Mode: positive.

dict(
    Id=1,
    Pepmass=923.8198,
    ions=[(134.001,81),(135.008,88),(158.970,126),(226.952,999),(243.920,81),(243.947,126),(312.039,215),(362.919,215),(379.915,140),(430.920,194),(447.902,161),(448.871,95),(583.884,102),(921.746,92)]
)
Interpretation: Probably not a sample metabolite as such: salt cluster ion, C13H16NO24Na12K2+. This scan alone may not settle the call. Confidence 0.73. Observed at 12.0 min.

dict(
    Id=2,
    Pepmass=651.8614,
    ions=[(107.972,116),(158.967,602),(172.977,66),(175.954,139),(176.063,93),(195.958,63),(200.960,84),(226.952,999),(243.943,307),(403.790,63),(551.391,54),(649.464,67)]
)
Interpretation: Reads as inorganic or metal-containing ion. Confidence 0.80. Observed at 12.1 min.

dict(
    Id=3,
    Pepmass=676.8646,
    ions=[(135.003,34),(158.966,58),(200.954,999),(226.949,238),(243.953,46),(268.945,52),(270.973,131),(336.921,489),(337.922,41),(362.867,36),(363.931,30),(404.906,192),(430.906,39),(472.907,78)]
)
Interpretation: Reads as inorganic or metal-containing ion. Confidence 0.80. Observed at 12.2 min.

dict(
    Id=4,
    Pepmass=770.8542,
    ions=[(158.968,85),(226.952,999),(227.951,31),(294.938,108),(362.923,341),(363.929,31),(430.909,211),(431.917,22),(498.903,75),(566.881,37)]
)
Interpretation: Probably not a sample metabolite as such: salt cluster ion, C11H7O18F6Na10+. This scan alone may not settle the call. Confidence 0.88. Observed at 12.2 min.

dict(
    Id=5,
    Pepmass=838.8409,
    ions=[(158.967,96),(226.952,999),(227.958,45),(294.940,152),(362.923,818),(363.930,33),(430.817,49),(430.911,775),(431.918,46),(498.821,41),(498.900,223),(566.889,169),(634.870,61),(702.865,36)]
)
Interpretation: Probably not a sample metabolite as such: salt cluster ion, C12H8O20F6Na11+. Confidence 0.89. Observed at 12.2 min.

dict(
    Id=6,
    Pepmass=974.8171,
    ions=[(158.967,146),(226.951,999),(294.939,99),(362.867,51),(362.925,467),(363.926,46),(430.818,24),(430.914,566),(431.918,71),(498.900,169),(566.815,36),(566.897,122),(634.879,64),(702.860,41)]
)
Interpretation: Probably not a sample metabolite as such: salt cluster ion, C14H14O28Na15+. Confidence 0.65. Observed at 12.2 min.

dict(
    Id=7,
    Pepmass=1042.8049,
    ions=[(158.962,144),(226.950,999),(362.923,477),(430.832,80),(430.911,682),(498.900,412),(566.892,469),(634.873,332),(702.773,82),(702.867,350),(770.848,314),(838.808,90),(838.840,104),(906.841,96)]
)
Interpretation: Probably not a sample metabolite as such: salt cluster ion, C15H13O28F3Na15+. Confidence 0.95. Observed at 12.2 min.

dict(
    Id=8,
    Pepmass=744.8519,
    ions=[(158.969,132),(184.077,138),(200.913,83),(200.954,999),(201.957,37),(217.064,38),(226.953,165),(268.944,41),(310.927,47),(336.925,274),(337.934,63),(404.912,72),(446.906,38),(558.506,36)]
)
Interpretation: Probably not a sample metabolite as such: salt cluster ion, C8H13O22PNa11+. Confidence 0.62. Observed at 12.3 min.

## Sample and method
MS platform: maXis
Run type: blank
Method: positive mode LC-MS/MS, maXis
Data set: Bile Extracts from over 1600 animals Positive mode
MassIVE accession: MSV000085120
